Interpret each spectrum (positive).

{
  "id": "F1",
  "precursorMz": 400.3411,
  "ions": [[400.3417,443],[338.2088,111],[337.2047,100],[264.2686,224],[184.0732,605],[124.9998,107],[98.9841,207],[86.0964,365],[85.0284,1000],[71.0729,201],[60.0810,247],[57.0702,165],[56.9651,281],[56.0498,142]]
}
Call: By mass alone: 86.0964 C5H12N+, 85.0284 C4H5O2+, 60.0810 C3H10N+. Possible markers: 85.0284 (the acylcarnitine marker). tR 708 s.

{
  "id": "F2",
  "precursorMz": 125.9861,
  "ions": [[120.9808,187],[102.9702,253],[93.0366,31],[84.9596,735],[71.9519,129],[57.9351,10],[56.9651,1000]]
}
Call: Reads as inorganic or metal-containing ion. Confidence 0.80. tR 709 s.

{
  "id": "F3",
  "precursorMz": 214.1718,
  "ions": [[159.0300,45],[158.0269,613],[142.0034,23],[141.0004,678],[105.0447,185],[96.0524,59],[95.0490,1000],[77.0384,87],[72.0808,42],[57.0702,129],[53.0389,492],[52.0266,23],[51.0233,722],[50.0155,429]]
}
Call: Unassigned. tR 709 s.

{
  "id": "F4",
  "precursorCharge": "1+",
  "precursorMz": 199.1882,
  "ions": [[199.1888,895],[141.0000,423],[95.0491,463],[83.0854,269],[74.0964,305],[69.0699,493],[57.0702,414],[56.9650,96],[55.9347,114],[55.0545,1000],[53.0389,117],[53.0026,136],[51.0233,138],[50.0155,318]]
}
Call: Ion C12H24NO+, likely [M+H]+ of C12H23NO; structure open. What was isolated is the M+1 isotope of that ion. Confidence 0.92. tR 709 s.

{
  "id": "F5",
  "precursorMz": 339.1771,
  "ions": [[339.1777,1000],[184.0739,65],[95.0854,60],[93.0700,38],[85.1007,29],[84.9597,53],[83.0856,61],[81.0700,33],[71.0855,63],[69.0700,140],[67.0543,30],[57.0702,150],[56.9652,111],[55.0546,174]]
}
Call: By mass alone: 69.0700 C5H9+, 57.0702 C4H9+, 55.0546 C4H7+. tR 710 s.

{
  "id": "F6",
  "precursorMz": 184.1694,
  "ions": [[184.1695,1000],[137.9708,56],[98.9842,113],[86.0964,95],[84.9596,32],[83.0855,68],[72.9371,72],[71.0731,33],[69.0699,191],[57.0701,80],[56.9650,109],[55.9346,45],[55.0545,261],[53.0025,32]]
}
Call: Ion C11H22NO+, likely [M+H]+ of C11H21NO; structure open. Confidence 0.76. tR 711 s.

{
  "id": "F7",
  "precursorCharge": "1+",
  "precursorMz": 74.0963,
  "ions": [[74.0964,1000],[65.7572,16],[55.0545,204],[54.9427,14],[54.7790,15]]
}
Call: Composition C4H12N+; not identified further. This scan alone may not settle the call. tR 711 s.

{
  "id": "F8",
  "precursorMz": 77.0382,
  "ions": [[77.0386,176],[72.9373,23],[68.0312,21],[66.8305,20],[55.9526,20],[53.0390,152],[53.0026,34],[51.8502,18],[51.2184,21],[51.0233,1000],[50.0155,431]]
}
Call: Tentatively Phenol, Oc1ccccc1 (C6H6O, [M+H-H2O]+). Confidence 0.67. tR 712 s.
Chance of each structure for C6H6O [M+H-H2O]+: Phenol, Oc1ccccc1 0.67; not listed 0.33

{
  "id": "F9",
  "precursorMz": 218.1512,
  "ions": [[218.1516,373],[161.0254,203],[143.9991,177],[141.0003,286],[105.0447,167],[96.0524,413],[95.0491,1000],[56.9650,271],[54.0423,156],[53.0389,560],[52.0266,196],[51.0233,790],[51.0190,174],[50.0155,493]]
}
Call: Ion C12H21NNaO+, likely [M+Na]+ of C12H21NO; structure open. Another ion of the same compound would help confirm this. Confidence 0.70. tR 713 s.

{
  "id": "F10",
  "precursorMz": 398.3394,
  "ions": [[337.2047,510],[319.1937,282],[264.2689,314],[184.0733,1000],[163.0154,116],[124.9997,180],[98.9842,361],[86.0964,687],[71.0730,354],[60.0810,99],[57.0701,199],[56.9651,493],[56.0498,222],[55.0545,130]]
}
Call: By mass alone: 86.0964 C5H12N+, 57.0701 C4H9+, 56.0498 C3H6N+. tR 713 s.

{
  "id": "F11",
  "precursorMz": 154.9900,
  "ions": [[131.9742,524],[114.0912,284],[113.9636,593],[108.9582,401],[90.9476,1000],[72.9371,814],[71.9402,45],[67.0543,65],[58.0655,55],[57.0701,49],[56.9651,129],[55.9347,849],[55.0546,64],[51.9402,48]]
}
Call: Reads as inorganic or metal-containing ion. Confidence 0.80. tR 715 s.

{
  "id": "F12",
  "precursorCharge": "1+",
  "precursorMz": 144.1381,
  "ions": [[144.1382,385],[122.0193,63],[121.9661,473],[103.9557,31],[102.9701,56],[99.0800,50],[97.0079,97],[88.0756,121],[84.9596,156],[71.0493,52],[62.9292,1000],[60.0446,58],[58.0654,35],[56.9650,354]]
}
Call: Precursor loses C4H8 to 88.0756. Ion C8H18NO+, likely [M+H]+ of C8H17NO; structure open. Much of the strong signal is not assigned to this ion. tR 715 s.

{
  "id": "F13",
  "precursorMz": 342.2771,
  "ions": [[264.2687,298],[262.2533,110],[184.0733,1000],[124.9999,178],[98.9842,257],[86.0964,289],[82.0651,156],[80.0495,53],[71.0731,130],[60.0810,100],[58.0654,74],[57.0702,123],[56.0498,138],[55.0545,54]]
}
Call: By mass alone: 86.0964 C5H12N+, 82.0651 C5H8N+, 56.0498 C3H6N+. tR 716 s.

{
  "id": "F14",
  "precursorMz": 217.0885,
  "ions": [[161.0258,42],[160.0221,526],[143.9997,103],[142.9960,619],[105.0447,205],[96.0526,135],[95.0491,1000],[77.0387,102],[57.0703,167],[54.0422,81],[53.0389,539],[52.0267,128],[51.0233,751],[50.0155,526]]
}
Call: By mass alone: 95.0491 C6H7O+, 53.0389 C4H5+, 51.0233 C4H3+. tR 717 s.

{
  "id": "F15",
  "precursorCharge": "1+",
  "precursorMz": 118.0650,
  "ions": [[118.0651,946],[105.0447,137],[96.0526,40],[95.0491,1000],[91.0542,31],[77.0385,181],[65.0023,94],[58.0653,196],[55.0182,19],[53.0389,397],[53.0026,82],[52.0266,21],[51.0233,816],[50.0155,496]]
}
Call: Composition C8H8N+; not identified further. Confidence 0.99. tR 717 s.

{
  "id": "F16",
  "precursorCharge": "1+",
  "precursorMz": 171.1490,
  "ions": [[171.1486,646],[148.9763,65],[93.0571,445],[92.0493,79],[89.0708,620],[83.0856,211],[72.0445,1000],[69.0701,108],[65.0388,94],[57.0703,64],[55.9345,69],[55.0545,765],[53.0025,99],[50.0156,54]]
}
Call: Assigned ions: 89.0708 C3H9N2O+, 83.0856 C6H11+, 72.0445 C3H6NO+, 69.0701 C5H9+, 55.0545 C4H7+, 53.0025 C3HO+. Ion C9H19N2O+, likely [M+H]+ of C9H18N2O; structure open. Confidence 0.86. tR 717 s.
Chance of each structure for C9H18N2O [M+H]+: 3-Cyclohexyl-1,1-dimethylurea, CN(C)C(=O)NC1CCCCC1 0.17; not listed 0.83

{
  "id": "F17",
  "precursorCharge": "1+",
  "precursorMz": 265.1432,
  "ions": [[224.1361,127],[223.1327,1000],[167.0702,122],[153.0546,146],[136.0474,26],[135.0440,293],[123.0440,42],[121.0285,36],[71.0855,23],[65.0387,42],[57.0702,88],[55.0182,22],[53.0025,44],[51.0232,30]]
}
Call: Precursor loses C2H2O to 223.1327. Ion C15H21O4+, likely [M+H]+ of C15H20O4; structure open. Confidence 0.71. tR 718 s.

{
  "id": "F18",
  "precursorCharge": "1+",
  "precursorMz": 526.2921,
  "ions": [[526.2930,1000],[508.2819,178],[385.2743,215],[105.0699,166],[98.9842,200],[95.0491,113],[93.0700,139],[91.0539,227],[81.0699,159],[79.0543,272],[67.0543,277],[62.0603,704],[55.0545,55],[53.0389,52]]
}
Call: Precursor loses H2O to 508.2819, C2H8NO4P to 385.2743. Ion formula probably C27H45NO7P+. Confidence 0.75. tR 719 s.

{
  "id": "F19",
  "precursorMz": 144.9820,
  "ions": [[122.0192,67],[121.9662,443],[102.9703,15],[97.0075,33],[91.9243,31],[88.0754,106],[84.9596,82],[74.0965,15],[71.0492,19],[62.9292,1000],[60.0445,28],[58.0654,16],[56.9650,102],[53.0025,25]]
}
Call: Reads as inorganic or metal-containing ion. Confidence 0.80. tR 720 s.

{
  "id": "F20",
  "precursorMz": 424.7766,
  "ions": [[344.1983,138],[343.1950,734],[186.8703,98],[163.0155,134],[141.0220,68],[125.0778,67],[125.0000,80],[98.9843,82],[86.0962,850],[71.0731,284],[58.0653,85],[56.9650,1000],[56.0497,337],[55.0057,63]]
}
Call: By mass alone: 86.0962 C5H12N+, 58.0653 C3H8N+, 56.0497 C3H6N+. Possible markers: 86.0962 (leucine or isoleucine immonium). tR 720 s.

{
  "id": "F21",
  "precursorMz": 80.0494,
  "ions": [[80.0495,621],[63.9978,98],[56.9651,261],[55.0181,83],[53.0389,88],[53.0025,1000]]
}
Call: Composition C5H6N+; not identified further. May be an in-source fragment. Much of the strong signal is not assigned to this ion. tR 721 s.

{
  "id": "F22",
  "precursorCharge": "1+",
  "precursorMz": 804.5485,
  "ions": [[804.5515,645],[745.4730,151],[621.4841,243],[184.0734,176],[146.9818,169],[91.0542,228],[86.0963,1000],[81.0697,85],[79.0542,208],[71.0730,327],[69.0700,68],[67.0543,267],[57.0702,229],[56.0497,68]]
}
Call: By mass alone: 86.0963 C5H12N+, 67.0543 C5H7+, 57.0702 C4H9+. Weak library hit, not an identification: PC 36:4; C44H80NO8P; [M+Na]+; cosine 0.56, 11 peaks. tR 721 s.

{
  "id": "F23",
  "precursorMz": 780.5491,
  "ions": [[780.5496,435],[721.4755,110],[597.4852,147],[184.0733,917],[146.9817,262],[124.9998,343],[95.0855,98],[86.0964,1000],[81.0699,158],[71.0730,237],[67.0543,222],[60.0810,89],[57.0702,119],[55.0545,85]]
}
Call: Precursor loses C3H9N to 721.4755. Tentatively the lipid PC 36:5 (C44H78NO8P, [M+H]+). Confidence 0.68. tR 721 s.

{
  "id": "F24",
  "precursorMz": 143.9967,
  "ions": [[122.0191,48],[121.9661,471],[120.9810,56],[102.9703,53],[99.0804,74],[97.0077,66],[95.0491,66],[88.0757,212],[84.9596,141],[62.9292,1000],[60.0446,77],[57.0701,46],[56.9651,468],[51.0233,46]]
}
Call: Reads as inorganic or metal-containing ion. Confidence 0.80. tR 722 s.

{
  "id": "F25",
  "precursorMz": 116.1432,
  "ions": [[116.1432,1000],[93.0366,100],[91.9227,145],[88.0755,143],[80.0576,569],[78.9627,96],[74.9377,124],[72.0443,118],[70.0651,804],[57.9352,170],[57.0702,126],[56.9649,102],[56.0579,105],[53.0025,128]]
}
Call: Precursor loses C3H9N to 57.0702. By mass alone: 57.0702 C4H9+. tR 722 s.

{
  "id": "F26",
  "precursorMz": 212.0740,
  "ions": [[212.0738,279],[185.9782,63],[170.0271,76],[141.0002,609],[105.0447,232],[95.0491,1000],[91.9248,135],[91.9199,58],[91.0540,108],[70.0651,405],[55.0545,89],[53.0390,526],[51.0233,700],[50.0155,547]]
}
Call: Ion formula probably C10H14NO2S+. Confidence 0.54. tR 725 s.
Chance of each structure for C10H13NO2S [M+H]+: 1-(benzenesulfonyl)pyrrolidine, O=S(=O)(c1ccccc1)N1CCCC1 0.44; not listed 0.56

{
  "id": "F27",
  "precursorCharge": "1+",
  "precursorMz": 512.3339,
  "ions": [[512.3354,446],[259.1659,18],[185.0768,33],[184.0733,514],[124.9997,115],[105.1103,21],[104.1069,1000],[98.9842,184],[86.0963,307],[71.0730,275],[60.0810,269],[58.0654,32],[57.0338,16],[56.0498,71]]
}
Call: Tentatively the lipid LPC 16:0;O (C24H50NO8P, [M+H]+). Confidence 0.95. tR 725 s.

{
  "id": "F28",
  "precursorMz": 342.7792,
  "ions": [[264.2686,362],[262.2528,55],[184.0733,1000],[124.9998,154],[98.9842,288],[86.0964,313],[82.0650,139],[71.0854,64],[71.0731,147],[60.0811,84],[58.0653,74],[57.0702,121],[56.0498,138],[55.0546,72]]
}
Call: By mass alone: 86.0964 C5H12N+, 82.0650 C5H8N+, 56.0498 C3H6N+. tR 725 s.

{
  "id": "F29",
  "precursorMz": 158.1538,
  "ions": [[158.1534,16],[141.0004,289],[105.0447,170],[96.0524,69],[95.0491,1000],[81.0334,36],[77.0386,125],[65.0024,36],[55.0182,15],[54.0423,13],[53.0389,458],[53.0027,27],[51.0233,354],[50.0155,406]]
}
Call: No annotation. tR 725 s.

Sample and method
Source: Homo sapiens
MS platform: Q Exactive
Study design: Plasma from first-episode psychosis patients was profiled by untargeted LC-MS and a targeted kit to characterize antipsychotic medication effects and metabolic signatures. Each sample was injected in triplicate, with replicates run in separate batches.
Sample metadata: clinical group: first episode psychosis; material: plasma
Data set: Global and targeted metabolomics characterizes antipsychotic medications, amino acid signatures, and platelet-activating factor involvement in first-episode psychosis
